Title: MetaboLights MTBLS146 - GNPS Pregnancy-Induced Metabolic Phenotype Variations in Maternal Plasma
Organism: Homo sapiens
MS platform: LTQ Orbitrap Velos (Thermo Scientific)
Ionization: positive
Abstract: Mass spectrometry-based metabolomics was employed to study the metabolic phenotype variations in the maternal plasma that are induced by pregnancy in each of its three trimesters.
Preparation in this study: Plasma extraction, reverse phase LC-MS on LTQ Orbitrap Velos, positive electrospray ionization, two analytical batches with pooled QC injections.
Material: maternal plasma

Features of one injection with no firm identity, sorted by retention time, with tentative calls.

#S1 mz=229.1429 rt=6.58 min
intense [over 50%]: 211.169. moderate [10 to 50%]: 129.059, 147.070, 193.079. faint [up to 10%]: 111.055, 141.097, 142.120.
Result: Composition C12H21O4+; not identified further. A better scan would help confirm this. Some main peaks are unassigned, so the spectrum may be mixed.

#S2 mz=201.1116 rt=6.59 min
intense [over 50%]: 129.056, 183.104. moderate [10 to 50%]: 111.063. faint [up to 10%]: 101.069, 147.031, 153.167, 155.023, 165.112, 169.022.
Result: Best ion formula, uncertain: C10H17O4+. A better scan would help confirm this.

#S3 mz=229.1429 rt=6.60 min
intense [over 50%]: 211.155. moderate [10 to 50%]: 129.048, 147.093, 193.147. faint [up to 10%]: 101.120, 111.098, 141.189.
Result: Best ion formula, uncertain: C12H21O4+. A better scan would help confirm this. Some main peaks are unassigned, so the spectrum may be mixed.

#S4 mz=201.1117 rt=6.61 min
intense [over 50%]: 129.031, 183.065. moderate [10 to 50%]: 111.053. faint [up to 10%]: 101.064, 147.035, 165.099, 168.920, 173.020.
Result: Best ion formula, uncertain: C10H17O4+. A better scan would help confirm this. Some main peaks are unassigned, so the spectrum may be mixed.

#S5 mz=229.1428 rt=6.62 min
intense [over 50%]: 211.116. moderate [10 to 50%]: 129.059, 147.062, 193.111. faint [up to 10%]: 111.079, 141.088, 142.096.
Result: Best ion formula, uncertain: C12H21O4+. A better scan would help confirm this. Some main peaks are unassigned, so the spectrum may be mixed.

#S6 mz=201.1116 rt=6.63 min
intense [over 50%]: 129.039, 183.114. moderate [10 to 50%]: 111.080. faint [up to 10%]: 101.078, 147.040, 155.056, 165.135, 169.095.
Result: Best ion formula, uncertain: C10H17O4+. A better scan would help confirm this. Some main peaks are unassigned, so the spectrum may be mixed.

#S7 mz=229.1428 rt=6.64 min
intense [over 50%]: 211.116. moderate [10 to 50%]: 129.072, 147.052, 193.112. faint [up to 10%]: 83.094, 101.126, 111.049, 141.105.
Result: Best ion formula, uncertain: C12H21O4+. A better scan would help confirm this. Some main peaks are unassigned, so the spectrum may be mixed.

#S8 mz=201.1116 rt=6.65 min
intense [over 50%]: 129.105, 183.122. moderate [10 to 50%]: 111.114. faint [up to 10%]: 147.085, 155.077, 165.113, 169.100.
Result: Best ion formula, uncertain: C10H17O4+. A better scan would help confirm this. Some main peaks are unassigned, so the spectrum may be mixed.

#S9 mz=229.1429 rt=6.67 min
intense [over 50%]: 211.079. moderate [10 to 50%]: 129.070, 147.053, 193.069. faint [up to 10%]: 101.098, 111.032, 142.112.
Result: Composition C12H21O4+; not identified further. A better scan would help confirm this. Some main peaks are unassigned, so the spectrum may be mixed.

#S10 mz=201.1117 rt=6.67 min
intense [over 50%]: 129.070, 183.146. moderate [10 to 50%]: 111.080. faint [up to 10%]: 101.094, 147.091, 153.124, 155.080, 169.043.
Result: Best ion formula, uncertain: C10H17O4+. A better scan would help confirm this. Estimated probability 0.72.
Peaks:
- 111.080 = C7H11O+ (C3H6O3 lost)
- 129.070 = C10H9+ (H8O4 lost)

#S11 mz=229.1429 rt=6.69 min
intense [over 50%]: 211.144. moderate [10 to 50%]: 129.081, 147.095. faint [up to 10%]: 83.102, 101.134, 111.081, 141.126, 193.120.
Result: Best ion formula, uncertain: C12H21O4+. A better scan would help confirm this. Some main peaks are unassigned, so the spectrum may be mixed.

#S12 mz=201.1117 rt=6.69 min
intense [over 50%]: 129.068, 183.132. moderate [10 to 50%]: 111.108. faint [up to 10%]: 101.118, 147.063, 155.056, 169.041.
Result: Best ion formula, uncertain: C10H17O4+. A better scan would help confirm this. Some main peaks are unassigned, so the spectrum may be mixed.

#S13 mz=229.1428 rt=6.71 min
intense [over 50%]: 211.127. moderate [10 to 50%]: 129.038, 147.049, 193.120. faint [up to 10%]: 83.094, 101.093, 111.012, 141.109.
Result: Best ion formula, uncertain: C12H21O4+. A better scan would help confirm this. Some main peaks are unassigned, so the spectrum may be mixed.

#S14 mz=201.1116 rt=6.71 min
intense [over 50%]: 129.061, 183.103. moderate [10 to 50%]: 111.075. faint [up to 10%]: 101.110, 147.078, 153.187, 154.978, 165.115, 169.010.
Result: Best ion formula, uncertain: C10H17O4+. A better scan would help confirm this. Some main peaks are unassigned, so the spectrum may be mixed.

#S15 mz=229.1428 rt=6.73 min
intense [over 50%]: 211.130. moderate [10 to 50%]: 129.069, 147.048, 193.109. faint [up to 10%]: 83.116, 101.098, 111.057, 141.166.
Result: Best ion formula, uncertain: C12H21O4+. A better scan would help confirm this.
